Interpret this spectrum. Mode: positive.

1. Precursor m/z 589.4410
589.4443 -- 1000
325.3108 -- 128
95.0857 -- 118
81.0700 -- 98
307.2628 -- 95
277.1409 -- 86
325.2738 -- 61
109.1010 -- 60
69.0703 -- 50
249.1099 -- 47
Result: By mass alone: 109.1010 C8H13+, 95.0857 C7H11+, 81.0700 C6H9+, 69.0703 C5H9+. Candidate ion formulas, none certain: C31H61N2O8+ 0.31. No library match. RT 6.8 min.

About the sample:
Organism or sample type: Homo sapiens
Instrument: Q Exactive
Extract: ethanol-water (9:1)
Clinical group: healthy
Method: C18 positive ESI, Q Exactive
Material: vagina
Study: Amerindians UrbanizationGradient
Keywords: feces, urine, skin, urban
